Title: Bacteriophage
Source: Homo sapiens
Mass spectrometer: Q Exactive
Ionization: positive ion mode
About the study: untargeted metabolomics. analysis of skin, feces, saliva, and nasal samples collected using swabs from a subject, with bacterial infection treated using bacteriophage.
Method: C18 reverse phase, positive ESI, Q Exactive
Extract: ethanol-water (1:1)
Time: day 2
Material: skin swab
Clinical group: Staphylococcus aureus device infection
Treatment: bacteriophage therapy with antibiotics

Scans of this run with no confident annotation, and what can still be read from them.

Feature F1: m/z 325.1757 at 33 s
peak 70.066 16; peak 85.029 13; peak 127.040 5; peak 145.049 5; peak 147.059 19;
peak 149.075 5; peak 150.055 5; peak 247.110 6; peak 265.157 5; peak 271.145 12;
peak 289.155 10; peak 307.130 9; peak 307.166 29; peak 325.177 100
Ion formula probably C16H25N2O5+. The call may need more than this one scan.
Annotated peaks: 325.177 C16H25N2O5+ precursor; 307.166 C16H23N2O4+ (H2O lost); 289.155 C16H21N2O3+ (2 H2O lost); 271.145 C16H19N2O2+ (3 H2O lost); 150.055 C8H8NO2+; 145.049 C6H9O4+; 127.040 C6H7O3+; 85.029 C4H5O2+; 70.066 C4H8N+

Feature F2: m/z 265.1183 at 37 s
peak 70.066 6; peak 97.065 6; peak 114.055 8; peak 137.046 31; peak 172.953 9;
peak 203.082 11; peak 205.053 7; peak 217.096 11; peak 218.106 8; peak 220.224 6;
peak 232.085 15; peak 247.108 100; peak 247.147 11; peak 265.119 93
Ion C13H17N2O4+, likely [M+H]+ of C13H16N2O4; structure open.
Annotated peaks: 265.119 C13H17N2O4+ precursor; 247.108 C13H15N2O3+ (H2O lost); 232.085 C12H12N2O3+•; 217.096 C12H13N2O2+ (CH4O2 lost); 203.082 C11H11N2O2+ (C2H6O2 lost); 137.046 C7H7NO2+•; 114.055 C5H8NO2+; 97.065 C6H9O+; 70.066 C4H8N+

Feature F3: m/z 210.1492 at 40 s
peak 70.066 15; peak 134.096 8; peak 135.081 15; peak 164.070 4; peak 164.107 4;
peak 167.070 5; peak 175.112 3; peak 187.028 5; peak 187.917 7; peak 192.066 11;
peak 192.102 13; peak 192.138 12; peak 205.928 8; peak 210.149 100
Ion C12H20NO2+, likely [M+H]+ of C12H19NO2; structure open.

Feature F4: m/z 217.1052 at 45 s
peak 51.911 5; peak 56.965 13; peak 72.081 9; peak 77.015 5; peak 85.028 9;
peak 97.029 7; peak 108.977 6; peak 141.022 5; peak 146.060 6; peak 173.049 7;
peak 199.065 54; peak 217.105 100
Ion formula probably C13H14NO2+. The selected precursor is its M+1 isotope peak.

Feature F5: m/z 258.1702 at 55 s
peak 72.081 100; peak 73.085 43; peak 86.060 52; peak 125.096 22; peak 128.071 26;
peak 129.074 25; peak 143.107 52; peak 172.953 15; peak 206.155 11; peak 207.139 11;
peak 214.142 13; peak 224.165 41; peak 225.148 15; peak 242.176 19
Ion formula probably C13H24NO4+.
Annotated peaks: 143.107 C8H15O2+; 128.071 C6H10NO2+; 125.096 C8H13O+; 86.060 C4H8NO+; 72.081 C4H10N+

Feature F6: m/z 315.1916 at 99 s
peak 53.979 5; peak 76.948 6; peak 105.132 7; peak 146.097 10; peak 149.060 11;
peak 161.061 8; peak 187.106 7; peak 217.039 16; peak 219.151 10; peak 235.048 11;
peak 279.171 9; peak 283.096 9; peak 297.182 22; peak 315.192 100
Ion formula probably C15H27N2O5+.

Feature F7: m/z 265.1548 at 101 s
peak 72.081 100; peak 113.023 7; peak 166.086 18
Tentatively Valylphenylalanine, CC(C)C(N)C(=O)NC(Cc1ccccc1)C(=O)O or a related isomer (C14H20N2O3, [M+H]+). Class: Carboxylic acids and derivatives.
Annotated peaks: 166.086 C9H12NO2+ (C5H9NO lost); 113.023 C5H5O3+; 72.081 C4H10N+
Candidates for C14H20N2O3 [M+H]+, with the chance of each: Valylphenylalanine, CC(C)C(N)C(=O)NC(Cc1ccccc1)C(=O)O 67%; something else 33%

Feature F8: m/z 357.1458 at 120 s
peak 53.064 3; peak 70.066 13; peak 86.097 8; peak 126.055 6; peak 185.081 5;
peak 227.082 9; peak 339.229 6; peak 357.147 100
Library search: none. No confident formula. By mass alone: 126.055 C6H8NO2+, 86.097 C5H12N+, 70.066 C4H8N+.

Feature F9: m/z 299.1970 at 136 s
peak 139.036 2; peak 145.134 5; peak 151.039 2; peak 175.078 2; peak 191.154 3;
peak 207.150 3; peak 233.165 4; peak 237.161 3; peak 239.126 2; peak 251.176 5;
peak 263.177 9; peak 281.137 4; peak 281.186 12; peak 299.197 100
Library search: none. Ranked ion formulas (unconfirmed): C15H27N2O4+ (score 0.86, explains 53%). The first would be C15H26N2O4 as [M+H]+. Under C15H27N2O4+: fragments: 281.186 C15H25N2O3+, 263.177 C15H23N2O2+, 251.176 C14H23N2O2+, 237.161 C13H21N2O2+, 233.165 C14H21N2O+, 207.150 C12H19N2O+, 191.154 C12H19N2+, 151.039 C8H7O3+, 145.134 C7H17N2O+. Neutral losses: H2O to 281.186, 2 H2O to 263.177.

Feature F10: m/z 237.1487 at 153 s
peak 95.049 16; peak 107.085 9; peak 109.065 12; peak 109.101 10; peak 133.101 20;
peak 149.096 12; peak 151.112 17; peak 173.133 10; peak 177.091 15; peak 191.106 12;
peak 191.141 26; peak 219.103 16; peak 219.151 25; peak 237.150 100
Ion C14H21O3+, likely [M+H]+ of C14H20O3; structure open.
Annotated peaks: 237.150 C14H21O3+ precursor; 191.106 C12H15O2+ (C2H6O lost); 177.091 C11H13O2+ (C3H8O lost); 173.133 C13H17+ (CH2O2 + H2O lost); 151.112 C10H15O+ (C4H6O2 lost); 149.096 C10H13O+ (C4H8O2 lost); 133.101 C10H13+; 109.101 C8H13+; 109.065 C7H9O+; 107.085 C8H11+; 95.049 C6H7O+

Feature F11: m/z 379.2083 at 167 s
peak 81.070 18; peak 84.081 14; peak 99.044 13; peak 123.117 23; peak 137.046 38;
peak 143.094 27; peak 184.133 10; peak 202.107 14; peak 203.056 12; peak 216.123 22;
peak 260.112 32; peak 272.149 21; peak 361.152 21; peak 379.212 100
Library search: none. No confident formula. By mass alone: 137.046 C5H5N4O+, 123.117 C9H15+, 99.044 C5H7O2+, 84.081 C5H10N+, 81.070 C6H9+.

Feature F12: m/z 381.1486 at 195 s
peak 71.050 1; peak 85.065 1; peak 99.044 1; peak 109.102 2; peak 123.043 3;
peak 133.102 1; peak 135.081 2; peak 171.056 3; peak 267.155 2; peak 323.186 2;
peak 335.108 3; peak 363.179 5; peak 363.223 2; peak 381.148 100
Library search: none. No confident formula. Neutral losses: C2H6O to 335.108. By mass alone: 135.081 C9H11O+, 133.102 C10H13+, 99.044 C5H7O2+, 85.065 C5H9O+, 71.050 C4H7O+.

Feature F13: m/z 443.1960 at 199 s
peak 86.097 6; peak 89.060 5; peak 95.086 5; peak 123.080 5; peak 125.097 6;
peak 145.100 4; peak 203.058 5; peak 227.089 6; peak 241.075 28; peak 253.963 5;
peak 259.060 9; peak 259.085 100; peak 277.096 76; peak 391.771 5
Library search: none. Ranked ion formulas (unconfirmed): C19H31N4O6S+ (score 0.16, explains 75%). By mass alone: 125.097 C8H13O+, 123.080 C8H11O+, 95.086 C7H11+, 86.097 C5H12N+.

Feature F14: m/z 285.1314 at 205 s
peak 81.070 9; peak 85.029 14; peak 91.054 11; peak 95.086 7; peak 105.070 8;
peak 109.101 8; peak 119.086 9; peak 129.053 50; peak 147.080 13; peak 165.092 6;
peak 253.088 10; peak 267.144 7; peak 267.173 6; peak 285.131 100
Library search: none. No confident formula. By mass alone: 119.086 C9H11+, 109.101 C8H13+, 105.070 C8H9+, 95.086 C7H11+, 91.054 C7H7+, 85.029 C4H5O2+, 81.070 C6H9+.

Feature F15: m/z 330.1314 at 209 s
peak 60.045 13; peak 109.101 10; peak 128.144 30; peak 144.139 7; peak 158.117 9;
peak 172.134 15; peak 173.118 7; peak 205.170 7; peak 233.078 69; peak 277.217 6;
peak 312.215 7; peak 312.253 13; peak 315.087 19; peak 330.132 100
Ion formula probably C16H21NNaO5+. Another ion of the same compound would help confirm this.
Annotated peaks: 330.132 C16H21NNaO5+ precursor; 233.078 C11H14NaO4+ (C5H7NO lost); 173.118 C9H17O3+; 172.134 C9H18NO2+; 158.117 C8H16NO2+; 144.139 C8H18NO+; 128.144 C8H18N+; 109.101 C8H13+; 60.045 C2H6NO+

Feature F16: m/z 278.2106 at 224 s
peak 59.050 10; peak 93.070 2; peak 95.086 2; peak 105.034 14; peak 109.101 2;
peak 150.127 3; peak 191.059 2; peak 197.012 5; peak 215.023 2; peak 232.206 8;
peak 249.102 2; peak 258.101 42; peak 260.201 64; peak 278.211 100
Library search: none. No confident formula. Neutral losses: H2O to 260.201, CH2O2 to 232.206. By mass alone: 59.050 C3H7O+.

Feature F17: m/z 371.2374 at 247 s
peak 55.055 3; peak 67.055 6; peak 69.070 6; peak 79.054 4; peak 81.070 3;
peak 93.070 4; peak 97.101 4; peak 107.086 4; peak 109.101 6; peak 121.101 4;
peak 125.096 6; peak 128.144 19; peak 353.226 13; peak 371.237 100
Ion formula probably C19H35N2O3S+.
Annotated peaks: 371.237 C19H35N2O3S+ precursor; 353.226 C19H33N2O2S+ (H2O lost); 128.144 C8H18N+; 125.096 C8H13O+; 121.101 C9H13+; 109.101 C8H13+; 107.086 C8H11+; 97.101 C7H13+; 93.070 C7H9+; 81.070 C6H9+; 79.054 C6H7+; 69.070 C5H9+; 67.055 C5H7+; 55.055 C4H7+

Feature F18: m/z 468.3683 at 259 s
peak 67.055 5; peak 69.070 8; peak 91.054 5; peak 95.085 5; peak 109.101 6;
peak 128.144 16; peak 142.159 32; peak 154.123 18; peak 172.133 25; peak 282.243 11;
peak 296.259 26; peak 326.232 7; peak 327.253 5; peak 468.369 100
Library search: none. Ranked ion formulas (unconfirmed): C27H50NO5+ (score 0.83, explains 82%). Under C27H50NO5+: main product ions: 327.253 C19H35O4+, 296.259 C18H34NO2+, 282.243 C17H32NO2+, 172.133 C9H18NO2+, 154.123 C9H16NO+, 109.101 C8H13+, 95.085 C7H11+, 91.054 C7H7+, 69.070 C5H9+, 67.055 C5H7+.

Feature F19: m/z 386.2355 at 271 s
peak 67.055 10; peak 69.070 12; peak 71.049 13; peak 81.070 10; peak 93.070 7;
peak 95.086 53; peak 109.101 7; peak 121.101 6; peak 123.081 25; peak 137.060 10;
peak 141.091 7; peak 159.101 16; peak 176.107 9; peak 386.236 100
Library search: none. Ranked ion formulas (unconfirmed): C20H36NO4S+ (score 0.85, explains 94%). The first would be C20H35NO4S as [M+H]+. Under C20H36NO4S+: fragments: 176.107 C11H14NO+, 159.101 C8H15O3+, 141.091 C8H13O2+, 137.060 C8H9O2+, 123.081 C8H11O+, 121.101 C9H13+, 109.101 C8H13+, 95.086 C7H11+, 93.070 C7H9+, 81.070 C6H9+, 71.049 C4H7O+, 69.070 C5H9+, 67.055 C5H7+.

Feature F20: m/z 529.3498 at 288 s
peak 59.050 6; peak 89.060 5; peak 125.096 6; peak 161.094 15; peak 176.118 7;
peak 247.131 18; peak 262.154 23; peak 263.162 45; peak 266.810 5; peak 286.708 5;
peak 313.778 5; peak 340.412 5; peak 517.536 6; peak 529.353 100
Ion formula probably C30H50NaO6+. Another ion of the same compound would help confirm this.
Annotated peaks: 529.353 C30H50NaO6+ precursor; 263.162 C14H24NaO3+; 247.131 C13H20NaO3+; 161.094 C9H14NaO+; 125.096 C8H13O+; 59.050 C3H7O+

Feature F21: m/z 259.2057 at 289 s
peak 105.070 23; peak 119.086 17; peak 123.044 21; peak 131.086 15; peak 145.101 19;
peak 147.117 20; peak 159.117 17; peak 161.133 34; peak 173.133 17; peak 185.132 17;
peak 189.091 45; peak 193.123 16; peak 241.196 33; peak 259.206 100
The ion is C18H27O+.
Annotated peaks: 259.206 C18H27O+ precursor; 241.196 C18H25+ (H2O lost); 185.132 C14H17+ (C4H10O lost); 173.133 C13H17+ (C5H10O lost); 161.133 C12H17+ (C6H10O lost); 159.117 C12H15+; 147.117 C11H15+; 145.101 C11H13+; 131.086 C10H11+; 119.086 C9H11+; 105.070 C8H9+

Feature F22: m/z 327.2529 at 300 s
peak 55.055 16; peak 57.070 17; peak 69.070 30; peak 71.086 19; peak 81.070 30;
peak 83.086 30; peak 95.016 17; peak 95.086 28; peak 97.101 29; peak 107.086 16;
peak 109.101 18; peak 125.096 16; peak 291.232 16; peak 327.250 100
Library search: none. Ranked ion formulas (unconfirmed): C19H35O4+ (score 0.81, explains 87%). The first would be C19H34O4 as [M+H]+. Under C19H35O4+: peaks explained: 291.232 C19H31O2+, 125.096 C8H13O+, 109.101 C8H13+, 107.086 C8H11+, 97.101 C7H13+, 95.086 C7H11+, 83.086 C6H11+, 81.070 C6H9+, 71.086 C5H11+, 69.070 C5H9+, 57.070 C4H9+, 55.055 C4H7+. Neutral losses: 2 H2O to 291.232.

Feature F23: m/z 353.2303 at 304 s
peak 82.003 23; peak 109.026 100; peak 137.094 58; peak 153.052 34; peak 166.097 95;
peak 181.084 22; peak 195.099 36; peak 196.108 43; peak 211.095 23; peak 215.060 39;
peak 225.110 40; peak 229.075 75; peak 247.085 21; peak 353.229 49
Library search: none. No confident formula.

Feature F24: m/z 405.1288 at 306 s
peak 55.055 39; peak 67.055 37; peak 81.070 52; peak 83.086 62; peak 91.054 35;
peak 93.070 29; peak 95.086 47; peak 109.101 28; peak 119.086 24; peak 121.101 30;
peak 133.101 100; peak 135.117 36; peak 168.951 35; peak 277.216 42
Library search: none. Ranked ion formulas (unconfirmed): C19H21N2O8+ (score 0.45, explains 85%). By mass alone: 135.117 C10H15+, 133.101 C10H13+, 121.101 C9H13+, 119.086 C9H11+, 109.101 C8H13+, 95.086 C7H11+, 93.070 C7H9+, 91.054 C7H7+, 83.086 C6H11+, 81.070 C6H9+, 67.055 C5H7+, 55.055 C4H7+.

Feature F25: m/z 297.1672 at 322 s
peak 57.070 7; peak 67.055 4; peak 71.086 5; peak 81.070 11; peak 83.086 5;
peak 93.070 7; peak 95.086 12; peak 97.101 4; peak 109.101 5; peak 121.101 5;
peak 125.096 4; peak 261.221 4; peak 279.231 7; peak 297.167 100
Ion formula probably C14H26NaO5+. The call may need more than this one scan.
Annotated peaks: 297.167 C14H26NaO5+ precursor; 125.096 C8H13O+; 121.101 C9H13+; 109.101 C8H13+; 97.101 C7H13+; 95.086 C7H11+; 93.070 C7H9+; 83.086 C6H11+; 81.070 C6H9+; 71.086 C5H11+; 67.055 C5H7+; 57.070 C4H9+
